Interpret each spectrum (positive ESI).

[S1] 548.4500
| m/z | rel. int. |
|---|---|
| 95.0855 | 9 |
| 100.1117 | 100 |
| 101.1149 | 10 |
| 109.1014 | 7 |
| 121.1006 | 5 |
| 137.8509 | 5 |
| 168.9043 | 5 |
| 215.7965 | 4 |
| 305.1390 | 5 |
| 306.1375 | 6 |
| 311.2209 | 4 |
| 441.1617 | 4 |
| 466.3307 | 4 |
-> Fragments with one fitting formula: 121.1006 C9H13+, 109.1014 C8H13+, 100.1117 C6H14N+, 95.0855 C7H11+. Candidate ion formulas, none certain: C30H62NO7+ (47% of fragment height). Observed at 82.2 min.

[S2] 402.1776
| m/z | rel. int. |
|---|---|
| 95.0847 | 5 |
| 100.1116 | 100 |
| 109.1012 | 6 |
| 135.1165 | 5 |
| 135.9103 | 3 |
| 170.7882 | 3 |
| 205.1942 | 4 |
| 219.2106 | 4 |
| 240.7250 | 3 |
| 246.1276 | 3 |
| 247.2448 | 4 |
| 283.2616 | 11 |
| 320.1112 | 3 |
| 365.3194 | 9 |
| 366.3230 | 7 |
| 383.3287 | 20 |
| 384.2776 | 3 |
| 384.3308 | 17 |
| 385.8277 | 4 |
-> Fragments with one fitting formula: 135.1165 C10H15+, 109.1012 C8H13+, 100.1116 C6H14N+. Observed at 81.2 min.

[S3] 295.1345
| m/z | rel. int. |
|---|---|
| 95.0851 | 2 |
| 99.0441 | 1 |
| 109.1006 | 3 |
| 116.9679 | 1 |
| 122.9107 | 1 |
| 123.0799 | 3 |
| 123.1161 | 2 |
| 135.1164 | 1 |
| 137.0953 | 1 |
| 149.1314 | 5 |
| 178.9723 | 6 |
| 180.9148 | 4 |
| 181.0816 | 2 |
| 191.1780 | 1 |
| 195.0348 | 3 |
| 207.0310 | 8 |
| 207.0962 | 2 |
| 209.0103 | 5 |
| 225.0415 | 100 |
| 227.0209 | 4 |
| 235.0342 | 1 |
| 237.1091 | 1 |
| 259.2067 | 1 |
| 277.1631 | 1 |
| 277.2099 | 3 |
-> Reads as siloxane background ion. (p = 0.95). Observed at 80.9 min.

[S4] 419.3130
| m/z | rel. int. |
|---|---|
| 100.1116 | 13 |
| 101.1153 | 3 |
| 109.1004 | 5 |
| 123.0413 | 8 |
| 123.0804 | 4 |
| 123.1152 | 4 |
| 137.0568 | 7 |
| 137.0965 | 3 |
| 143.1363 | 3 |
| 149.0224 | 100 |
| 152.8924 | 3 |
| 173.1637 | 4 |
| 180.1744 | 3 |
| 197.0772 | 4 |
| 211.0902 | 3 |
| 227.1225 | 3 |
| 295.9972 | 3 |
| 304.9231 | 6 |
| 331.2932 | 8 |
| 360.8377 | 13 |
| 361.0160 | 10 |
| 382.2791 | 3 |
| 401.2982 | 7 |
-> Tentatively Diisononyl phthalate, CC(C)CCCCCCOC(=O)c1ccccc1C(=O)OCCCCCCC(C)C or a related isomer (C26H42O4, [M+H]+). (p = 0.55). Observed at 82.0 min.
Annotated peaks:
109.1004 = C8H13+
149.0224 = C8H5O3+
Possible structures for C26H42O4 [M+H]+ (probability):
Diisononyl phthalate, CC(C)CCCCCCOC(=O)c1ccccc1C(=O)OCCCCCCC(C)C, p=0.50
something else, p=0.50

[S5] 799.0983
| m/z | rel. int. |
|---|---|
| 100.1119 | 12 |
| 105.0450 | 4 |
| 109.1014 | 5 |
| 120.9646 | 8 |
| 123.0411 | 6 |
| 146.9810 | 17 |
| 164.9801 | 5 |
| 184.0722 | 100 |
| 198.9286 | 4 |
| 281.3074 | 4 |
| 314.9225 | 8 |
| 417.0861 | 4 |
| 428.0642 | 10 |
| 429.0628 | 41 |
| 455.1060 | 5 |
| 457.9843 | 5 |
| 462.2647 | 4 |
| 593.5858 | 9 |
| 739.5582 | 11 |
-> Fragments with one fitting formula: 109.1014 C8H13+, 100.1119 C6H14N+. Observed at 82.0 min.

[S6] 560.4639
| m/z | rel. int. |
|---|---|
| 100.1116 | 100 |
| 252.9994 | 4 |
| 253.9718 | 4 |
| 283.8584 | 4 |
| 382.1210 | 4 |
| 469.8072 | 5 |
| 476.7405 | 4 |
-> Ion formula probably C35H62NO4+. (p = 0.82). Observed at 82.1 min.
Annotated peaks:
100.1116 = C6H14N+

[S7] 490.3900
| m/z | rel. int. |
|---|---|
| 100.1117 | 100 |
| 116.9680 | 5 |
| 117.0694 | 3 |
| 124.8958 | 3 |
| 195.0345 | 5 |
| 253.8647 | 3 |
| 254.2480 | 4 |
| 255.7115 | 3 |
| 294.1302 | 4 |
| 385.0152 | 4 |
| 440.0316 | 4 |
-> Fragments with one fitting formula: 100.1117 C6H14N+. Candidate ion formulas, none certain: C27H56NO4S+ (48% of fragment height). Observed at 81.6 min.

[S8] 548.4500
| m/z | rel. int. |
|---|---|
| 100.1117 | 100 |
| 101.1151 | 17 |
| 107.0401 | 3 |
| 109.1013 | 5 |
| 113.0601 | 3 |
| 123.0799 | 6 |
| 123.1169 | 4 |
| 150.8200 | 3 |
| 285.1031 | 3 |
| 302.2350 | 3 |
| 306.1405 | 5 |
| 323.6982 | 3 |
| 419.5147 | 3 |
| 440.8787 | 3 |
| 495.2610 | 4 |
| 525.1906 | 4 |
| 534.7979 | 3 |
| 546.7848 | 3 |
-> Fragments with one fitting formula: 123.0799 C8H11O+, 100.1117 C6H14N+. Candidate ion formulas, none certain: C30H62NO7+ (37% of fragment height). Observed at 81.1 min.

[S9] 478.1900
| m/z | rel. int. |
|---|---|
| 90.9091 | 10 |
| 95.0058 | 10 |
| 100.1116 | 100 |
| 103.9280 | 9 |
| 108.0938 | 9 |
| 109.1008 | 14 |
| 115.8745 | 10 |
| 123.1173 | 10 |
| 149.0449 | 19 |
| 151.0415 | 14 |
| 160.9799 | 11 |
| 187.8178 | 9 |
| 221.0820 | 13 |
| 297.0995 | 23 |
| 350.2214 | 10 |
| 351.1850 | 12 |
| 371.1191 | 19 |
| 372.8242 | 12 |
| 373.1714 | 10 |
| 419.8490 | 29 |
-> Fragments with one fitting formula: 109.1008 C8H13+, 100.1116 C6H14N+. Observed at 81.0 min.

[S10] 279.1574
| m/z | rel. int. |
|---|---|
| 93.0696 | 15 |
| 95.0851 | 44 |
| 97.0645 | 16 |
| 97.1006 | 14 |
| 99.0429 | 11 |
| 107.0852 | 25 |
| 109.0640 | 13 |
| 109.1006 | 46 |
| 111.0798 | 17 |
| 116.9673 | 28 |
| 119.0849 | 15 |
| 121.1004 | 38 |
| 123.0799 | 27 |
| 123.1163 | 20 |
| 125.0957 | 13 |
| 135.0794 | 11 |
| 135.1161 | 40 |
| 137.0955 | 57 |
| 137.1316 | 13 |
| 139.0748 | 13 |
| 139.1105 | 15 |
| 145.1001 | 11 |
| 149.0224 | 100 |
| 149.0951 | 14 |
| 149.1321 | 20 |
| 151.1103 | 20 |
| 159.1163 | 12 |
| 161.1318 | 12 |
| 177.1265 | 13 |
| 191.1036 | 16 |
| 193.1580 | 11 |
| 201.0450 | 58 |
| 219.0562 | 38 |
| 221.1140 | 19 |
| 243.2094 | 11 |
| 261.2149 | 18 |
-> Likely formula C16H22O4 ([M+H]+, ion C16H23O4+). Class: Benzene and substituted derivatives. This scan alone may not settle the call. (p = 0.80). Observed at 81.9 min.
Annotated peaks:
93.0696 = C7H9+
95.0851 = C7H11+
97.0645 = C6H9O+
97.1006 = C7H13+
99.0429 = C5H7O2+
107.0852 = C8H11+
109.0640 = C7H9O+
109.1006 = C8H13+
111.0798 = C7H11O+
119.0849 = C9H11+
121.1004 = C9H13+
123.0799 = C8H11O+
123.1163 = C9H15+
125.0957 = C8H13O+
135.0794 = C9H11O+
135.1161 = C10H15+
137.0955 = C9H13O+
137.1316 = C10H17+
139.0748 = C8H11O2+
139.1105 = C9H15O+
145.1001 = C11H13+
149.0224 = C8H5O3+
149.0951 = C10H13O+
149.1321 = C11H17+
151.1103 = C10H15O+
159.1163 = C12H15+
161.1318 = C12H17+
177.1265 = C12H17O+
193.1580 = C13H21O+ (loss of C3H2O3)
Possible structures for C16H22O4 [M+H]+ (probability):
Dibutyl phthalate, CCCCOC(=O)c1ccccc1C(=O)OCCCC, p=0.24
MEHP, CCCCC(CC)COC(=O)c1ccccc1C(=O)O, p=0.08
Diisobutyl phthalate, CC(C)COC(=O)c1ccccc1C(=O)OCC(C)C, p=0.07
Octyl hydrogen phthalate, CCCCCCCCOC(=O)c1ccccc1C(=O)O, p=0.04
something else, p=0.57

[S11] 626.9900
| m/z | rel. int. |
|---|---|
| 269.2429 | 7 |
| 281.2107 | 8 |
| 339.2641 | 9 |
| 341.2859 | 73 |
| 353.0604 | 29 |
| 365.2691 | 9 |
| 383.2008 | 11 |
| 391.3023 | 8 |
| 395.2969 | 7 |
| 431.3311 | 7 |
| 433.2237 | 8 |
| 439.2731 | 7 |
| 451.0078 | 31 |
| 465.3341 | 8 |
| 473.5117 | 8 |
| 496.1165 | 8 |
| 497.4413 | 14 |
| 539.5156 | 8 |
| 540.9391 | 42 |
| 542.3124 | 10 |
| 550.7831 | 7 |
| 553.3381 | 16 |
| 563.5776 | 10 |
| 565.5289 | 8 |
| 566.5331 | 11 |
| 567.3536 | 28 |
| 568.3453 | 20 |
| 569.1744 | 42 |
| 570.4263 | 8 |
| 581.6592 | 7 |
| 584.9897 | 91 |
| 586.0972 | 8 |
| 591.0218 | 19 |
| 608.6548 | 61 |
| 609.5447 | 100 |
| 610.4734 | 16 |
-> Reads as inorganic or metal-containing ion. This scan alone may not settle the call. (p = 0.78). Observed at 81.3 min.

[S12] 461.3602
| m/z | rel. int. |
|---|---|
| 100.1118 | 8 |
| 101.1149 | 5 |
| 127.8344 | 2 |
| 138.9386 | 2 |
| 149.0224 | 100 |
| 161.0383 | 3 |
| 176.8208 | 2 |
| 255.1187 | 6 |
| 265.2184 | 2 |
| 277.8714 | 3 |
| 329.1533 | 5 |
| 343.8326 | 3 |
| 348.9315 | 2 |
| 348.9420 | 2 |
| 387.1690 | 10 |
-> Likely formula C29H48O4 ([M+H]+, ion C29H49O4+). Class: Benzene and substituted derivatives. (p = 0.91). Observed at 81.3 min.
Annotated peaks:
149.0224 = C8H5O3+
Possible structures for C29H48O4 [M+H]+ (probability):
1-O-decyl 2-O-undecyl benzene-1,2-dicarboxylate, CCCCCCCCCCCOC(=O)c1ccccc1C(=O)OCCCCCCCCCC, p=0.16
2-henicosoxycarbonylbenzoic acid, CCCCCCCCCCCCCCCCCCCCCOC(=O)c1ccccc1C(=O)O, p=0.10
2-O-heptan-2-yl 1-O-tetradecyl benzene-1,2-dicarboxylate, CCCCCCCCCCCCCCOC(=O)c1ccccc1C(=O)OC(C)CCCCC, p=0.03
something else, p=0.71

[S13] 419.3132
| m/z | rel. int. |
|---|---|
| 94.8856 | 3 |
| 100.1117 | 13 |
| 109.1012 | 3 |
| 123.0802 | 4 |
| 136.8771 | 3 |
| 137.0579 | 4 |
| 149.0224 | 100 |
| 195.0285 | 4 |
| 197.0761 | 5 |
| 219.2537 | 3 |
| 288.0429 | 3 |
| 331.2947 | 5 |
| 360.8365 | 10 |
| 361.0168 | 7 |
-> Ion formula probably C26H43O4+. Class: Benzene and substituted derivatives. This scan alone may not settle the call. (p = 0.75). Observed at 80.9 min.
Annotated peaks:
123.0802 = C8H11O+
149.0224 = C8H5O3+

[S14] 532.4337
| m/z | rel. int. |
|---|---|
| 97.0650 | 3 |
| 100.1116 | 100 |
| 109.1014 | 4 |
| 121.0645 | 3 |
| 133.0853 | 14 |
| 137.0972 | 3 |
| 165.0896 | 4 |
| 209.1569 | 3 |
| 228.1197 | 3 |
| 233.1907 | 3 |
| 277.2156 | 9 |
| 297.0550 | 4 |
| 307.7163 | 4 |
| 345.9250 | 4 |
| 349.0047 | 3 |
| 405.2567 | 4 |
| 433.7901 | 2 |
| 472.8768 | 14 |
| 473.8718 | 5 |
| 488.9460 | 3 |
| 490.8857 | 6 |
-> Candidate ion formulas, none certain: C33H58NO4+ (48% of fragment height). Assuming C33H58NO4+: peaks explained: 277.2156 C18H29O2+, 165.0896 C10H13O2+, 100.1116 C6H14N+. Observed at 81.3 min.

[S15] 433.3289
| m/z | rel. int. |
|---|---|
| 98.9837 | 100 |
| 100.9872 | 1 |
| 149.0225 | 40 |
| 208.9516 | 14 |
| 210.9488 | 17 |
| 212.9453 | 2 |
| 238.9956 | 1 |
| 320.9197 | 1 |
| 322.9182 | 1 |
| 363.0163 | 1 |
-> Ion formula probably C27H45O4+. Another ion of the same compound would help confirm this. Much of the strong signal is not assigned to this ion. Observed at 80.8 min.

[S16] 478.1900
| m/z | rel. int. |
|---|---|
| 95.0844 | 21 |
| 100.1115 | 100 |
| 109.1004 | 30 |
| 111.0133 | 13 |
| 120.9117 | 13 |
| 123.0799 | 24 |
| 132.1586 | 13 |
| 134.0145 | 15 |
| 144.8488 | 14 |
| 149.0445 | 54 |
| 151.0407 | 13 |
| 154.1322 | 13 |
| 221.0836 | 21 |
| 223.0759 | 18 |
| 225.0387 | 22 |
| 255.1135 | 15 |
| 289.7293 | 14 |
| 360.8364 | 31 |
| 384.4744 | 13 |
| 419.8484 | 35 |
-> Fragments with one fitting formula: 123.0799 C8H11O+, 109.1004 C8H13+, 100.1115 C6H14N+, 95.0844 C7H11+. Observed at 82.1 min.

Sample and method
Sample origin: Mus musculus
Mass spectrometer: LTQ Orbitrap Velos
Method: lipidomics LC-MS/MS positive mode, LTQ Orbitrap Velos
Material: lung
Time: 7 days
Project: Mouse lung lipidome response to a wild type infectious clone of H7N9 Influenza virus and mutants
